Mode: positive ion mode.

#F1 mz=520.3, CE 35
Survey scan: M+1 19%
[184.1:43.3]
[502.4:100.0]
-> Tentative composition C26H51NO7P+. This scan alone may not settle the call. Elutes at 39.8 min.

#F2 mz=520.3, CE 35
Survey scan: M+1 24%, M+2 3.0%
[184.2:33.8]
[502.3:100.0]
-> Tentative composition C26H51NO7P+. This scan alone may not settle the call. Elutes at 39.6 min.

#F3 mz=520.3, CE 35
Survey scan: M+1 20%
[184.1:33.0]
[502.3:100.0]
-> Tentative composition C26H51NO7P+. This scan alone may not settle the call. Elutes at 39.5 min.

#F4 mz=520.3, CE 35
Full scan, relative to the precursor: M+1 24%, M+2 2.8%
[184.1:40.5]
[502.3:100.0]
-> Tentative composition C26H51NO7P+. This scan alone may not settle the call. Elutes at 39.7 min.

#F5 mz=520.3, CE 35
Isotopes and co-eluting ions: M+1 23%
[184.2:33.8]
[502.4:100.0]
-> Tentative composition C26H51NO7P+. This scan alone may not settle the call. Elutes at 39.6 min.

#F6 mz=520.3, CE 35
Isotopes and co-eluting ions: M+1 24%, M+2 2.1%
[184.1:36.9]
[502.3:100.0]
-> Tentative composition C26H51NO7P+. This scan alone may not settle the call. Elutes at 39.6 min.

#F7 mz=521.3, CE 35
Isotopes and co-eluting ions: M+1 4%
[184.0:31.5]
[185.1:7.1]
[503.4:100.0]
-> Tentative composition C26H51NO7P+. The selected precursor is its M+1 isotope peak. Elutes at 39.7 min.

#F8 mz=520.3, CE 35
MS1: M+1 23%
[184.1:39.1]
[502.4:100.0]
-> Tentative composition C26H51NO7P+. This scan alone may not settle the call. Elutes at 39.8 min.

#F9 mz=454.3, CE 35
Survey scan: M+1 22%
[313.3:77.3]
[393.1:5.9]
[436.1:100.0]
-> Tentative composition C21H45NO7P+. This scan alone may not settle the call. Elutes at 39.9 min.

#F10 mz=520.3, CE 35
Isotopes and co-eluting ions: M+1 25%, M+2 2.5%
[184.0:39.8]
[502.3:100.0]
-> Tentative composition C26H51NO7P+. This scan alone may not settle the call. Elutes at 39.7 min.

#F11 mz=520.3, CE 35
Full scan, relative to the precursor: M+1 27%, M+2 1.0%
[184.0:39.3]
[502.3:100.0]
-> Tentative composition C26H51NO7P+. This scan alone may not settle the call. Elutes at 39.7 min.

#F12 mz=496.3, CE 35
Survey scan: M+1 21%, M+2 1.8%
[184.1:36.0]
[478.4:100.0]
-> Tentative composition C24H51NO7P+. Elutes at 43.0 min.

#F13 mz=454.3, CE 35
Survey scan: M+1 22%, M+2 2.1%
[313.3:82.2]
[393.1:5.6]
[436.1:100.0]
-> Tentative composition C21H45NO7P+. This scan alone may not settle the call. Elutes at 39.9 min.

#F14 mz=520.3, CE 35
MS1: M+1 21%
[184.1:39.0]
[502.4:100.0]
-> Tentative composition C26H51NO7P+. This scan alone may not settle the call. Elutes at 39.9 min.

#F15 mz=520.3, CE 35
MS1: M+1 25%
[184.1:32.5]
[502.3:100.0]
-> Tentative composition C26H51NO7P+. This scan alone may not settle the call. Elutes at 39.6 min.

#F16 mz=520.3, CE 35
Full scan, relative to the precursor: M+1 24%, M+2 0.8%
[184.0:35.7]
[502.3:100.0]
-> Tentative composition C26H51NO7P+. This scan alone may not settle the call. Elutes at 39.7 min.

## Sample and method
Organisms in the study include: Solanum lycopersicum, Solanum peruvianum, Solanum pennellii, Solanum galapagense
MS platform: LTQ-FT (Thermo Fisher Scientific)
This injection: tissue: fruit; organism: Solanum peruvianum; cultivar: LA3858
Title: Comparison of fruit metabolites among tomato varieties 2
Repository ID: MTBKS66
